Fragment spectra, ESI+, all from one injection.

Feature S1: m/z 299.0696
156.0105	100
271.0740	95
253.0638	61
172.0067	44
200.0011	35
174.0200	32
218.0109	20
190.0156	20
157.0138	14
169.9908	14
Reads as iron adduct ion (FeC11H19N2O4+). Retention 0.6 min.

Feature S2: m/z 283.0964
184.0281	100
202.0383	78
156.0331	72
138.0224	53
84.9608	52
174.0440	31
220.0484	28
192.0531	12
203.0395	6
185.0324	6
Reads as calcium adduct ion (CaC11H19N2O4+). Retention 0.6 min.

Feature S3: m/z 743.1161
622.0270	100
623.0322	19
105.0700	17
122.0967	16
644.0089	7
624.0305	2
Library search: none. No formula scored well. Fragments with one fitting formula: 122.0967 C8H12N+, 105.0700 C8H9+. Retention 0.8 min.

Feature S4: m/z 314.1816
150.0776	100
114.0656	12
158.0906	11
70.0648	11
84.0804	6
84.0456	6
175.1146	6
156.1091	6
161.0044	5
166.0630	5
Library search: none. No formula scored well. Fragments with one fitting formula: 150.0776 C6H8N5+, 84.0804 C5H10N+, 70.0648 C4H8N+. Retention 0.9 min.

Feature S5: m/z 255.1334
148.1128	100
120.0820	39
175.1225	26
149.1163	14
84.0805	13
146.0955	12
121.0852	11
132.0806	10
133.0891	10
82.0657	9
Ion C12H19N2O4+, likely [M+H]+ of C12H18N2O4; structure open. Retention 1.1 min.
Annotated peaks: 175.1225: C11H15N2+ (loss of CH4O4) | 148.1128: C10H14N+ | 132.0806: C9H10N+ | 84.0805: C5H10N+ | 82.0657: C5H8N+
Candidates for C12H18N2O4 [M+H]+, with the chance of each: 30% pyrraline, NC(CCCCn1c(C=O)ccc1CO)C(=O)O | 70% none of these

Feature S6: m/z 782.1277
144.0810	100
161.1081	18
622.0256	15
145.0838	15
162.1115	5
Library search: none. No formula scored well. Fragments with one fitting formula: 161.1081 C10H13N2+, 144.0810 C10H10N+. Retention 1.6 min.

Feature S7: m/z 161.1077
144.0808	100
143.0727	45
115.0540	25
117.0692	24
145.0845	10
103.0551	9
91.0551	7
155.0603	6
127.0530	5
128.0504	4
Likely Tryptamine, NCCc1c[nH]c2ccccc12 (C10H12N2, [M+H]+). Likely class: Indoles and derivatives. Retention 1.7 min.
Annotated peaks: 144.0808: C10H10N+ (loss of NH3) | 143.0727: C10H9N+• | 117.0692: C9H9+ (loss of CH4N2) | 115.0540: C9H7+ (loss of CH6N2) | 103.0551: C8H7+ (loss of C2H6N2) | 91.0551: C7H7+ (loss of C3H6N2)
Candidates for C10H12N2 [M+H]+, with the chance of each: 83% Tryptamine, NCCc1c[nH]c2ccccc12 | 17% none of these

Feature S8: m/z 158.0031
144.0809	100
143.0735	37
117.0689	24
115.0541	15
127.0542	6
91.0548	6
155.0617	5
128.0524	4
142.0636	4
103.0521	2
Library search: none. No formula scored well. Retention 1.7 min.

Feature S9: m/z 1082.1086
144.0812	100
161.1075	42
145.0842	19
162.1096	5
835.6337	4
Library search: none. No formula scored well. Fragments with one fitting formula: 161.1075 C10H13N2+, 144.0812 C10H10N+. Retention 1.7 min.

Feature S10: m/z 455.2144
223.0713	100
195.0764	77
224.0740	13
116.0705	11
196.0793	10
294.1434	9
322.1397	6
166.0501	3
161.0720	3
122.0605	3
Best ion formula, uncertain: C20H31N4O8+. The call may need more than this one scan. Retention 2.2 min.
Annotated peaks: 322.1397: C15H20N3O5+ | 223.0713: C10H11N2O4+ | 195.0764: C9H11N2O3+ | 116.0705: C5H10NO2+

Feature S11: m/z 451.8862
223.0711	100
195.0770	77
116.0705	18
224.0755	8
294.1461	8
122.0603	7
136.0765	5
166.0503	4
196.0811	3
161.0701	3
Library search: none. No formula scored well. Fragments with one fitting formula: 122.0603 C7H8NO+, 116.0705 C5H10NO2+. Retention 2.3 min.

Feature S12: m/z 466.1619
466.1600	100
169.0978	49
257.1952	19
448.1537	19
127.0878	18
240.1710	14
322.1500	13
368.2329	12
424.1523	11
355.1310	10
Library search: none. No formula scored well. Precursor loses C2H2O to 424.1523. Fragments with one fitting formula: 169.0978 C8H13N2O2+. Retention 2.3 min.

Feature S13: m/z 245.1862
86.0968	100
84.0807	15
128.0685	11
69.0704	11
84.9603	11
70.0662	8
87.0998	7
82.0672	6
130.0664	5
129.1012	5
Ion C12H25N2O3+, likely [M+H]+ of C12H24N2O3; structure open. Likely class: Carboxylic acids and derivatives. This scan alone may not settle the call. Retention 2.4 min.
Annotated peaks: 130.0664: C9H8N+ | 86.0968: C5H12N+ | 84.0807: C5H10N+ | 70.0662: C4H8N+ | 69.0704: C5H9+
Candidates for C12H24N2O3 [M+H]+, with the chance of each: 5% Isoleucylisoleucine, CCC(C)C(N)C(=O)NC(C(=O)O)C(C)CC | 5% Leucylleucine, CC(C)CC(N)C(=O)NC(CC(C)C)C(=O)O | 4% H-Leu-Ile-OH, CCC(C)C(NC(=O)C(N)CC(C)C)C(=O)O | 4% H-Ile-Leu-OH, CCC(C)C(N)C(=O)NC(CC(C)C)C(=O)O | 82% none of these

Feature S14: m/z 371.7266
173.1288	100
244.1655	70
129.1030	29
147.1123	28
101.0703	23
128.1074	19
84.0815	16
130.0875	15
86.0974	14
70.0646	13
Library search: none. No formula scored well. Fragments with one fitting formula: 129.1030 C6H13N2O+, 128.1074 C7H14NO+, 84.0815 C5H10N+. Possible markers: 84.0815 (lysine or pipecolate immonium). Retention 2.5 min.

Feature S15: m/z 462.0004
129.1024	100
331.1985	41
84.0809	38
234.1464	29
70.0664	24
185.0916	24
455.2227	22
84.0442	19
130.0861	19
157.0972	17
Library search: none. No formula scored well. Fragments with one fitting formula: 157.0972 C7H13N2O2+, 130.0861 C6H12NO2+, 129.1024 C6H13N2O+, 84.0809 C5H10N+, 84.0442 C4H6NO+. Possible markers: 84.0809 (lysine or pipecolate immonium), 84.0442 (glutamate or glutamine fragment). Retention 2.5 min.

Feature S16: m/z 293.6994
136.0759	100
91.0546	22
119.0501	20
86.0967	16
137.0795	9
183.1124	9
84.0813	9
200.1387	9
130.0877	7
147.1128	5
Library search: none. No formula scored well. Fragments with one fitting formula: 91.0546 C7H7+, 86.0967 C5H12N+, 84.0813 C5H10N+. Possible markers: 91.0546 (benzyl or tropylium), 86.0967 (leucine or isoleucine immonium). Retention 2.5 min.

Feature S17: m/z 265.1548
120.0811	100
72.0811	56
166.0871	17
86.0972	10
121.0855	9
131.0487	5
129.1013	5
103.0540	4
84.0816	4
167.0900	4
Ion C14H21N2O3+, likely [M+H]+ of C14H20N2O3; structure open. Likely class: Carboxylic acids and derivatives. Retention 2.5 min.
Annotated peaks: 166.0871: C9H12NO2+ (loss of C5H9NO) | 131.0487: C9H7O+ | 120.0811: C8H10N+ | 103.0540: C8H7+ | 86.0972: C5H12N+ | 84.0816: C5H10N+ | 72.0811: C4H10N+
Candidates for C14H20N2O3 [M+H]+, with the chance of each: 10% Valylphenylalanine, CC(C)C(N)C(=O)NC(Cc1ccccc1)C(=O)O | 90% none of these

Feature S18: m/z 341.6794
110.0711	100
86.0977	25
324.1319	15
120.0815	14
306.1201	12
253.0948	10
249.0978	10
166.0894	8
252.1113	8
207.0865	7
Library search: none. No formula scored well. Fragments with one fitting formula: 120.0815 C8H10N+, 110.0711 C5H8N3+. Possible markers: 110.0711 (histidine immonium). Retention 2.5 min.

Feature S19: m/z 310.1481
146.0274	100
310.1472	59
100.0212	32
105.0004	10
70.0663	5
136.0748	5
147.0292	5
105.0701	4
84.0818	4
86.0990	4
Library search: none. Ranked ion formulas (unconfirmed): C16H24NO3S+ (score 0.22, explains 48%). Retention 2.6 min.

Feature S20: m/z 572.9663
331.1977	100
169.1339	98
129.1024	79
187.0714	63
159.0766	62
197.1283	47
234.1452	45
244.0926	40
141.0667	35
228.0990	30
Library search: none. No formula scored well. Fragments with one fitting formula: 169.1339 C9H17N2O+, 159.0766 C6H11N2O3+, 129.1024 C6H13N2O+. Retention 2.6 min.

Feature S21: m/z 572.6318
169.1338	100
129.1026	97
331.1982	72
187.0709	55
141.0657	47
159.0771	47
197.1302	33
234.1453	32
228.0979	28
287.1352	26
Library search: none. No formula scored well. Fragments with one fitting formula: 169.1338 C9H17N2O+, 159.0771 C6H11N2O3+, 141.0657 C6H9N2O2+, 129.1026 C6H13N2O+. Retention 2.6 min.

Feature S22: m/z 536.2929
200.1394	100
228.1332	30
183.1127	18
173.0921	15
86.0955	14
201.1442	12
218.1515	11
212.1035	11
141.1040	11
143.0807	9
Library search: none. No formula scored well. Fragments with one fitting formula: 173.0921 C7H13N2O3+. Retention 2.6 min.

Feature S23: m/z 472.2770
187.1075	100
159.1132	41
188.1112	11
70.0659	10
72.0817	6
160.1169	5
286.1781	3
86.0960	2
Best ion formula, uncertain: C21H38N5O7+. Retention 2.7 min.
Annotated peaks: 187.1075: C8H15N2O3+ | 159.1132: C7H15N2O2+ | 72.0817: C4H10N+ | 70.0659: C4H8N+

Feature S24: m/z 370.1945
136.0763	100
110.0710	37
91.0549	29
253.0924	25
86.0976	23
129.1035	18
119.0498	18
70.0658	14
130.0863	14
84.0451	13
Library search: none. Ranked ion formulas (unconfirmed): C21H28N3OS+ (score 0.39, explains 51%). Fragments with one fitting formula: 136.0763 C8H10NO+, 130.0863 C6H12NO2+, 110.0710 C5H8N3+, 91.0549 C7H7+, 84.0451 C4H6NO+, 70.0658 C4H8N+. Possible markers: 136.0763 (tyrosine immonium), 110.0710 (histidine immonium), 91.0549 (benzyl or tropylium). Retention 2.7 min.

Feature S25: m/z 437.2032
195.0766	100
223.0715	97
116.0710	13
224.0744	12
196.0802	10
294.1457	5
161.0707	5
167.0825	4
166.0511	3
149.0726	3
Best ion formula, uncertain: C20H29N4O7+. Retention 2.7 min.
Annotated peaks: 294.1457: C14H20N3O4+ | 223.0715: C10H11N2O4+ | 195.0766: C9H11N2O3+ | 161.0707: C9H9N2O+ | 116.0710: C5H10NO2+

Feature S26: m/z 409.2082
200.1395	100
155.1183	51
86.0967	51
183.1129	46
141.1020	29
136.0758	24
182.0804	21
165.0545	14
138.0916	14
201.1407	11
Tentatively Asn-Leu-Tyr, CC(C)CC(NC(=O)C(N)CC(N)=O)C(=O)NC(Cc1ccc(O)cc1)C(=O)O or a related isomer (C19H28N4O6, [M+H]+). Likely class: Polypeptides. Retention 2.7 min.
Annotated peaks: 200.1395: C9H18N3O2+ | 183.1129: C9H15N2O2+ | 182.0804: C7H10N4O2+• | 165.0545: C9H9O3+ | 155.1183: C8H15N2O+ | 141.1020: C7H13N2O+ | 138.0916: C8H12NO+ | 136.0758: C8H10NO+ | 86.0967: C5H12N+
Candidates for C19H28N4O6 [M+H]+, with the chance of each: 42% Asn-Leu-Tyr, CC(C)CC(NC(=O)C(N)CC(N)=O)C(=O)NC(Cc1ccc(O)cc1)C(=O)O | 10% Asn-Ile-Tyr, CCC(C)C(NC(=O)C(N)CC(N)=O)C(=O)NC(Cc1ccc(O)cc1)C(=O)O | 48% none of these

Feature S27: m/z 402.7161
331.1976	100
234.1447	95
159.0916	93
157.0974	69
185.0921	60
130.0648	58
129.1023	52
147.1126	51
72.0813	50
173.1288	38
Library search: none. No formula scored well. Fragments with one fitting formula: 173.1288 C8H17N2O2+, 159.0916 C10H11N2+, 157.0974 C7H13N2O2+, 147.1126 C6H15N2O2+, 130.0648 C9H8N+, 129.1023 C6H13N2O+, 72.0813 C4H10N+. Possible markers: 159.0916 (tryptophan immonium), 130.0648 (indole methylene). Retention 2.7 min.

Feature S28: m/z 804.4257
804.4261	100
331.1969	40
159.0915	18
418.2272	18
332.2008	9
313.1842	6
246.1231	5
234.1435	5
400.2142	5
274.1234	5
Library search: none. No formula scored well. Fragments with one fitting formula: 159.0915 C10H11N2+. Possible markers: 159.0915 (tryptophan immonium). Retention 2.7 min.

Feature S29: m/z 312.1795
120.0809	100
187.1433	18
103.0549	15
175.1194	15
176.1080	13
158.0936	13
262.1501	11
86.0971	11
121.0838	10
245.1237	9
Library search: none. Ranked ion formulas (unconfirmed): C16H26NO5+ (score 0.12, explains 40%). Fragments with one fitting formula: 120.0809 C8H10N+, 103.0549 C8H7+, 86.0971 C5H12N+. Possible markers: 120.0809 (phenylalanine immonium). Retention 2.8 min.

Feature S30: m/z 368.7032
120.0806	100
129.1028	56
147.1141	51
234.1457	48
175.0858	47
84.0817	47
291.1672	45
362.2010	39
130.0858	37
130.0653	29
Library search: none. No formula scored well. Fragments with one fitting formula: 130.0653 C9H8N+, 129.1028 C6H13N2O+, 120.0806 C8H10N+. Possible markers: 130.0653 (indole methylene), 120.0806 (phenylalanine immonium). Retention 2.8 min.

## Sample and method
Organism or sample type: Acinonyx jubatus
MS platform: maXis
Preparation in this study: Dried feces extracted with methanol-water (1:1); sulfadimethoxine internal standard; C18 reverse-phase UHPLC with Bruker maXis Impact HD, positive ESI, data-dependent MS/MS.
Method: C18 positive ESI maXis
Health: unhealthy
Material: feces
Time: Day 19
Data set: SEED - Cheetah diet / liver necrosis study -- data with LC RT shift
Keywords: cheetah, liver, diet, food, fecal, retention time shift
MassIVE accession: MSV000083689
